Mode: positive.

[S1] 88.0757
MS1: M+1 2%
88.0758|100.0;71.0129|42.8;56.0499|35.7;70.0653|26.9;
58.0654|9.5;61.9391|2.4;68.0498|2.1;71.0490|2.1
C4H10NO+; most likely C4H9NO as [M+H]+. No structure assigned. This scan alone may not settle the call. Eluted at 9.5 min. CE 53.
Fragment ions: 56.0499 C3H6N+ loss of CH4O; 58.0654 C3H8N+ loss of CH2O; 70.0653 C4H8N+ loss of H2O; 71.0490 C4H7O+ loss of NH3; 88.0758 C4H10NO+ (precursor)
Chance of each structure for C4H9NO [M+H]+: 2-(1-Aziridinyl)ethanol, OCCN1CC1, p=0.15; pyrrolidin-3-ol, OC1CCNC1, p=0.05; Morpholine, C1COCCN1, p=0.05; 3-aminobutan-2-one, CC(=O)C(C)N, p=0.03; something else, p=0.72

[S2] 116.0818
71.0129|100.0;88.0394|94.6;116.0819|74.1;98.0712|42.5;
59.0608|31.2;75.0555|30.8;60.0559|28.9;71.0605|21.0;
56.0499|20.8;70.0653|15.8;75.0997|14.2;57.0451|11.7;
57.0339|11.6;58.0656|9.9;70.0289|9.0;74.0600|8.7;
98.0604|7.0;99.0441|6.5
Ion formula C4H10N3O+; adduct and structure open. This scan alone may not settle the call. The spectrum may be mixed. Eluted at 9.6 min. CE 53.

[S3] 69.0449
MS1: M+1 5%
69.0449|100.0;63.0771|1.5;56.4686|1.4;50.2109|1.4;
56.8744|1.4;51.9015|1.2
Tentative composition C3H5N2+. May be an in-source fragment. Eluted at 9.4 min. CE 53.

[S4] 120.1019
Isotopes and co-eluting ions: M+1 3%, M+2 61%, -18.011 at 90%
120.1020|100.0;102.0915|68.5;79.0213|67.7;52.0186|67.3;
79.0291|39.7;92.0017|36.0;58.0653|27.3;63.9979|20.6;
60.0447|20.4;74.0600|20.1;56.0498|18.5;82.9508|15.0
C5H14NO2+; most likely C5H13NO2 as [M+H]+. No structure assigned. Eluted at 9.6 min. CE 53.

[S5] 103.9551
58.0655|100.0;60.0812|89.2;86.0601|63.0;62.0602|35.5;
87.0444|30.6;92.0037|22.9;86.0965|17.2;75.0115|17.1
Unassigned. The spectrum may be mixed. Eluted at 9.7 min. CE 53.

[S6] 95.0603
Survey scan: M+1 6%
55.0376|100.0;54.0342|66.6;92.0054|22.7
Ion formula C5H7N2+; adduct and structure open. May be an in-source fragment. Much of the strong signal is not assigned to this ion. Eluted at 9.6 min. CE 53.

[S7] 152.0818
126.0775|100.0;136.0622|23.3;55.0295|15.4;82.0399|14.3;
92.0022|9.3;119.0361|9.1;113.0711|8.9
No annotation. The spectrum may be mixed. Eluted at 9.6 min. CE 53.

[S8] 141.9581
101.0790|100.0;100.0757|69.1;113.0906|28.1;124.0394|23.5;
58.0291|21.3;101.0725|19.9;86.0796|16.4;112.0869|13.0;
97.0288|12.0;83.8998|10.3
Unassigned. The spectrum may be mixed. Eluted at 9.4 min. CE 53.

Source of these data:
Instrument: Thermo Q Exactive Orbitrap
Study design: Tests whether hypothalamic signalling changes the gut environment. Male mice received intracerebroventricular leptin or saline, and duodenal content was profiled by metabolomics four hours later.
Sample: run type: blank
Study: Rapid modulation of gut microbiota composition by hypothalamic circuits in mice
